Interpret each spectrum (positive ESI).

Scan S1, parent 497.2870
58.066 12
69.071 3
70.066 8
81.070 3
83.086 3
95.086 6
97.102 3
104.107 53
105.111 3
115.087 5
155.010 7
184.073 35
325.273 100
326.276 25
By mass alone: 104.107 C5H14NO+, 95.086 C7H11+, 70.066 C4H8N+, 58.066 C3H8N+. Possible markers: 104.107 (choline). RT = 12.6 min

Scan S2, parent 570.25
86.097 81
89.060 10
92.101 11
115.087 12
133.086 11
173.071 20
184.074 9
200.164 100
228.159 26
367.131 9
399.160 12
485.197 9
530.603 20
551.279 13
By mass alone: 115.087 C5H11N2O+, 89.060 C4H9O2+, 86.097 C5H12N+. RT = 12.6 min

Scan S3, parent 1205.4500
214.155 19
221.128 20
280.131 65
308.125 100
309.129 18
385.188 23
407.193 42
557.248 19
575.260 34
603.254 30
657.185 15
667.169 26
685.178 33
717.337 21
Unassigned. RT = 12.7 min

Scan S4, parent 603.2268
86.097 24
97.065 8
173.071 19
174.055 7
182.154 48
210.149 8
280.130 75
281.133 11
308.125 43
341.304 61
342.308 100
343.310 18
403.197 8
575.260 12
By mass alone: 97.065 C6H9O+, 86.097 C5H12N+. Possible markers: 86.097 (leucine or isoleucine immonium). RT = 12.7 min

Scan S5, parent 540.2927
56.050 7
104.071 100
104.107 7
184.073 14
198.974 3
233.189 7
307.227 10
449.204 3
By mass alone: 104.107 C5H14NO+, 104.071 C4H10NO2+, 56.050 C3H6N+. RT = 12.7 min

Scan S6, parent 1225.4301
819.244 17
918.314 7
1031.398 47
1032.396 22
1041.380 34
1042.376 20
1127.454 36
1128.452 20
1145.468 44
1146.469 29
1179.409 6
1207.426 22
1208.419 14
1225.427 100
Unknown. RT = 12.8 min

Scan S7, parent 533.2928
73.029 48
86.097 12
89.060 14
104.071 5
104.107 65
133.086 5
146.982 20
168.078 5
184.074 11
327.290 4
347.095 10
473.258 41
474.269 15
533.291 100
By mass alone: 133.086 C6H13O3+, 104.107 C5H14NO+, 104.071 C4H10NO2+, 89.060 C4H9O2+, 86.097 C5H12N+, 73.029 C3H5O2+. Possible markers: 104.107 (choline), 89.060 (polyethylene glycol unit). RT = 12.8 min

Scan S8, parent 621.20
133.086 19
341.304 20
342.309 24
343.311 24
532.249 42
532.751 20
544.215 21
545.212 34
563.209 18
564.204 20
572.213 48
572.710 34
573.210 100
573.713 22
Not annotated. RT = 12.8 min

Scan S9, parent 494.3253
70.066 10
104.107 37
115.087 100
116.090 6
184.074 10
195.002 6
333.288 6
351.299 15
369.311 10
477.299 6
By mass alone: 115.087 C5H11N2O+, 104.107 C5H14NO+, 70.066 C4H8N+. Possible markers: 104.107 (choline). RT = 12.8 min

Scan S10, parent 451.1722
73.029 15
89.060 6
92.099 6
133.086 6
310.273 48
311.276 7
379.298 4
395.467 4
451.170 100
By mass alone: 89.060 C4H9O2+, 73.029 C3H5O2+. RT = 12.8 min

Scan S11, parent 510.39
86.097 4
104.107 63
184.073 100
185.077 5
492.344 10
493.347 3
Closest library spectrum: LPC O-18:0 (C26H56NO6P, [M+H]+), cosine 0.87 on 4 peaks; too weak to name it. By mass alone: 104.107 C5H14NO+. Possible markers: 104.107 (choline). RT = 12.9 min

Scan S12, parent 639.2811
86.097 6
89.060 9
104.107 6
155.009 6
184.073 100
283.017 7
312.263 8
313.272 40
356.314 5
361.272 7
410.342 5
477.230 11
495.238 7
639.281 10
By mass alone: 104.107 C5H14NO+, 89.060 C4H9O2+, 86.097 C5H12N+. RT = 12.9 min

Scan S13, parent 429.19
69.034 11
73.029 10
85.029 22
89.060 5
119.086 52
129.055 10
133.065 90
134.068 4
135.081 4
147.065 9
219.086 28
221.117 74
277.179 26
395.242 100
By mass alone: 129.055 C6H9O3+, 119.086 C9H11+, 85.029 C4H5O2+, 73.029 C3H5O2+, 69.034 C4H5O+. RT = 12.9 min

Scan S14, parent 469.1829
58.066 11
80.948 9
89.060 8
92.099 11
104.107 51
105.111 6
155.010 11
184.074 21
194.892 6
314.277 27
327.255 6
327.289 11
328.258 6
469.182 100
By mass alone: 104.107 C5H14NO+, 89.060 C4H9O2+, 58.066 C3H8N+. Possible markers: 104.107 (choline), 89.060 (polyethylene glycol unit). RT = 12.9 min

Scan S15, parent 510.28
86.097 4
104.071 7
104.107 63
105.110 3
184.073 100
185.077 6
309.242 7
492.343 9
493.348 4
By mass alone: 104.107 C5H14NO+, 104.071 C4H10NO2+. Possible markers: 104.107 (choline). RT = 12.9 min

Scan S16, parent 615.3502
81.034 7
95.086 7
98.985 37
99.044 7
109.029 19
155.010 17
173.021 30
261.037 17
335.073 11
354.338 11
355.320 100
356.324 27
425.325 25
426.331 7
By mass alone: 109.029 C6H5O2+, 99.044 C5H7O2+, 95.086 C7H11+, 81.034 C5H5O+. RT = 13.0 min

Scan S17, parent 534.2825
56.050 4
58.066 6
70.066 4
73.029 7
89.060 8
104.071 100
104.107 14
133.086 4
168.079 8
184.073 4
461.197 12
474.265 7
By mass alone: 104.107 C5H14NO+, 104.071 C4H10NO2+, 89.060 C4H9O2+, 73.029 C3H5O2+, 58.066 C3H8N+. RT = 13.0 min

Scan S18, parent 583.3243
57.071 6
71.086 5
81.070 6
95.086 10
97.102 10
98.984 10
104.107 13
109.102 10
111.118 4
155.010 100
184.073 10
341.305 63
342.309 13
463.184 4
By mass alone: 109.102 C8H13+, 104.107 C5H14NO+, 97.102 C7H13+, 95.086 C7H11+, 81.070 C6H9+. RT = 13.0 min

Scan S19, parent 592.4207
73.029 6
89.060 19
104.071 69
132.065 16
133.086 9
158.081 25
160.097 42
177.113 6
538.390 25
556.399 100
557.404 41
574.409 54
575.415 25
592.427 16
By mass alone: 158.081 C7H12NO3+, 133.086 C6H13O3+, 132.065 C5H10NO3+, 104.071 C4H10NO2+, 89.060 C4H9O2+, 73.029 C3H5O2+. Possible markers: 89.060 (polyethylene glycol unit). RT = 13.0 min

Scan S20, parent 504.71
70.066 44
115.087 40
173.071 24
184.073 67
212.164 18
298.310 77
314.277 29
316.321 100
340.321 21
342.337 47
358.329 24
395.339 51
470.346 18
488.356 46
By mass alone: 115.087 C5H11N2O+, 70.066 C4H8N+. Possible markers: 70.066 (proline immonium). RT = 13.1 min

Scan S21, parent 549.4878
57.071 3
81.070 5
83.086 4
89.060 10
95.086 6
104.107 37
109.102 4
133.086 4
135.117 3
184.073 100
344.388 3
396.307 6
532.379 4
By mass alone: 104.107 C5H14NO+, 95.086 C7H11+, 89.060 C4H9O2+. Possible markers: 104.107 (choline). RT = 13.1 min

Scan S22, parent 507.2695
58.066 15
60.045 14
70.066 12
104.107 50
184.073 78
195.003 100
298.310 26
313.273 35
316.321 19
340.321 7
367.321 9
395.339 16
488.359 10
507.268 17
By mass alone: 104.107 C5H14NO+, 70.066 C4H8N+, 60.045 C2H6NO+, 58.066 C3H8N+. Possible markers: 104.107 (choline). RT = 13.2 min

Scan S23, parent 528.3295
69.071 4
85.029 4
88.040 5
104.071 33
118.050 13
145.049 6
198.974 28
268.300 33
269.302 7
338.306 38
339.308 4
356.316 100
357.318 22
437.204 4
By mass alone: 118.050 C4H8NO3+, 104.071 C4H10NO2+, 88.040 C3H6NO2+. RT = 13.2 min

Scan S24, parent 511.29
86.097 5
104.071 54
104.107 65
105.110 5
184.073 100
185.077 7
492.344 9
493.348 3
By mass alone: 104.107 C5H14NO+, 104.071 C4H10NO2+. Possible markers: 104.107 (choline). RT = 13.2 min

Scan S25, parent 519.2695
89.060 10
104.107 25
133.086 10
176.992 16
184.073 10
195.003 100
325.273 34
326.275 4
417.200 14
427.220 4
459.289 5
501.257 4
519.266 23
By mass alone: 104.107 C5H14NO+, 89.060 C4H9O2+. Possible markers: 104.107 (choline). RT = 13.2 min

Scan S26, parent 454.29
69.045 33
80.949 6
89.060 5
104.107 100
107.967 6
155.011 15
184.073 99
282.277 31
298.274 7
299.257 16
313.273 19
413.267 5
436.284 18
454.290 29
By mass alone: 104.107 C5H14NO+, 69.045 C3H5N2+. Possible markers: 104.107 (choline). RT = 13.2 min

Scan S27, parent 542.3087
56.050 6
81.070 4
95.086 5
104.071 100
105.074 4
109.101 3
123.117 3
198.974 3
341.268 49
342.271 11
By mass alone: 104.071 C4H10NO2+, 95.086 C7H11+, 56.050 C3H6N+. RT = 13.2 min

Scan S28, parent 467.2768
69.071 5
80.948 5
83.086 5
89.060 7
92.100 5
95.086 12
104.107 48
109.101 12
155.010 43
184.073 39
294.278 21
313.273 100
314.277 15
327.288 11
By mass alone: 109.101 C8H13+, 104.107 C5H14NO+, 95.086 C7H11+, 89.060 C4H9O2+, 83.086 C6H11+. Possible markers: 104.107 (choline). RT = 13.2 min

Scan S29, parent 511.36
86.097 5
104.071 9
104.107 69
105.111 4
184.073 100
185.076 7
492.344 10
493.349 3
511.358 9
By mass alone: 104.107 C5H14NO+, 104.071 C4H10NO2+. Possible markers: 104.107 (choline). RT = 13.2 min

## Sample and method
Species: Theonella swinhoei
Mass spectrometer: Q Exactive
Preparation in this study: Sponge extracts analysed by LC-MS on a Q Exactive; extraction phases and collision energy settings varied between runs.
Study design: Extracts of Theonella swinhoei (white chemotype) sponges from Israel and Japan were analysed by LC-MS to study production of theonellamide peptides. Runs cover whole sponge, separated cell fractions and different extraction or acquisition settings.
Title: Theonella swinhoei (white chemotype)
